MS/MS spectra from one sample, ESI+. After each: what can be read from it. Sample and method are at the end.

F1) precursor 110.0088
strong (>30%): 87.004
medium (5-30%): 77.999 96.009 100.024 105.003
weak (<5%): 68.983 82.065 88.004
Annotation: Reads as magnesium adduct ion (MgC3H4NO2+). Retention time: 0.1 min.

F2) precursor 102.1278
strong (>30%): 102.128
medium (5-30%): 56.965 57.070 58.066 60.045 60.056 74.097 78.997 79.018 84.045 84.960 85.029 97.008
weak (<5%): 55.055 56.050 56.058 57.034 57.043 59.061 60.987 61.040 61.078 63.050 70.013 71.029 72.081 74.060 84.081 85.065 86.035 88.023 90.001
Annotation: Likely formula C6H15N ([M+H]+, ion C6H16N+). Retention time: 0.1 min.

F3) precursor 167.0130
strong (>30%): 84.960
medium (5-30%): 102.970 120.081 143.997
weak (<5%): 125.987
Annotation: Reads as calcium adduct ion (CaC5H7N2O2+). Retention time: 0.1 min.

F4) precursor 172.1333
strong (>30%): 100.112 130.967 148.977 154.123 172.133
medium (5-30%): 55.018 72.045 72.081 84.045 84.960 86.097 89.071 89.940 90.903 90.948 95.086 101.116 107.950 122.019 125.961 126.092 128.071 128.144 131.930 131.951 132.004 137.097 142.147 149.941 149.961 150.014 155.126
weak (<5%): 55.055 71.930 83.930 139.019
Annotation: [M+H]+ of C9H17NO2; probably gabapentin, NCC1(CC(=O)O)CCCCC1 or a near isomer. Some main peaks are unassigned, so the spectrum may be mixed. Retention time: 0.1 min.

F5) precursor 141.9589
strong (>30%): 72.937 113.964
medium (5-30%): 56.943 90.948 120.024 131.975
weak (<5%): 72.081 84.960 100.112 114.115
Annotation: Reads as inorganic or metal-containing ion. Retention time: 0.2 min.

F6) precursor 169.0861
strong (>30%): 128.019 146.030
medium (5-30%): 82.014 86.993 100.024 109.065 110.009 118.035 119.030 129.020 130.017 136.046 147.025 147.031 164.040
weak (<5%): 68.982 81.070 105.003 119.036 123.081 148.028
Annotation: The ion is C9H13O3+. A better scan would help confirm this. Some main peaks are unassigned, so the spectrum may be mixed. Retention time: 0.2 min.

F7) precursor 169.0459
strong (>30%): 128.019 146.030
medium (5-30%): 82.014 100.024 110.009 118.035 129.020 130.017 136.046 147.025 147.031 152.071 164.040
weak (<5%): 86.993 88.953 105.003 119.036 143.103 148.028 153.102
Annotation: Reads as magnesium adduct ion (MgC5H9N2O3+). A better scan would help confirm this. Retention time: 0.2 min.

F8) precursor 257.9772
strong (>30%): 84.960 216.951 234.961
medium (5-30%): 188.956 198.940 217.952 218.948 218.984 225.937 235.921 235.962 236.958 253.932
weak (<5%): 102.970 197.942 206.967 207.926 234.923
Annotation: Reads as inorganic or metal-containing ion. Retention time: 0.2 min.

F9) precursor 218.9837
strong (>30%): 200.973 218.984 [C7H4N2NaO3S+ (precursor)]
medium (5-30%): 84.081 84.960 86.096 190.989 [C6H4N2NaO2S+] 201.974
weak (<5%): 88.953 98.096 102.970 103.123 129.102 130.087 134.999 [C4H4N2NaS+] 140.107 147.113 157.134 162.994 [C5H4N2NaOS+] 172.978 182.963 183.150 190.953 191.990 192.987 201.160 202.971
Annotation: Ion formula probably C7H4N2NaO3S+. This spectrum alone may not be enough to confirm it. Retention time: 0.2 min.

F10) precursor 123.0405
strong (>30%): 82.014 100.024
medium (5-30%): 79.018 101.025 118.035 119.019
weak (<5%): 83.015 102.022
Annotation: Reads as magnesium adduct ion (MgC4H7N2O+). Retention time: 0.2 min.

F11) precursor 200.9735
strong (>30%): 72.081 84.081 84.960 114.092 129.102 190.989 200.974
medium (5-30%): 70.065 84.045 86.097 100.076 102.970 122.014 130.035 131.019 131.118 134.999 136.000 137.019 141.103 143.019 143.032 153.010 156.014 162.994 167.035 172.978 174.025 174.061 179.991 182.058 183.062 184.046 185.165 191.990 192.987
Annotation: Reads as calcium adduct ion (CaC8H3NO3+). A better scan would help confirm this. Retention time: 0.2 min.

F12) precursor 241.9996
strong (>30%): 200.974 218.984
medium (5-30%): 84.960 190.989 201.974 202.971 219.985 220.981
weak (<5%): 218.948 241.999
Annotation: Reads as inorganic or metal-containing ion. Retention time: 0.2 min.

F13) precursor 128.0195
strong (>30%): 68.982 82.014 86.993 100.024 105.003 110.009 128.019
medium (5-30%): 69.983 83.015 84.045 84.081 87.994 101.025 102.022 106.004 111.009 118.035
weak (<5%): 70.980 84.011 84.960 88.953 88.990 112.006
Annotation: Reads as magnesium adduct ion (MgC3H6NO3+). Retention time: 0.2 min.

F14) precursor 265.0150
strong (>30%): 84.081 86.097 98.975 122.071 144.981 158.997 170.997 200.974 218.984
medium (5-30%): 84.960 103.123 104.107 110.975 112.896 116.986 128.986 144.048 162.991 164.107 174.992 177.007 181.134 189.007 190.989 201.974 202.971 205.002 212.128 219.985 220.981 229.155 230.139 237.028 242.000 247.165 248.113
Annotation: Reads as calcium adduct ion (CaC12H10O3Na+). A better scan would help confirm this. Retention time: 0.2 min.

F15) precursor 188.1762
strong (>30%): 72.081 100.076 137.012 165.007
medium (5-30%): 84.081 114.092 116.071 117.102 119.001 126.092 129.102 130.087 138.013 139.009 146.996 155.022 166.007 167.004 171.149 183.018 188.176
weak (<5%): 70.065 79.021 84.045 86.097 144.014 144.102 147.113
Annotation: Likely formula C9H21N3O ([M+H]+, ion C9H22N3O+). Some main peaks are unassigned, so the spectrum may be mixed. Retention time: 0.2 min.

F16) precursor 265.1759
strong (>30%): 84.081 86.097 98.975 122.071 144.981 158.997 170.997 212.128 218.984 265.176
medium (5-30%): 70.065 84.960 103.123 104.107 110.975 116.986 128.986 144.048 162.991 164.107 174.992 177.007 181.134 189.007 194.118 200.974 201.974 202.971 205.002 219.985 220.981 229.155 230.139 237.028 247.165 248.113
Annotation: Ion formula probably C11H25N2O5+. Some main peaks are unassigned, so the spectrum may be mixed. Retention time: 0.2 min.
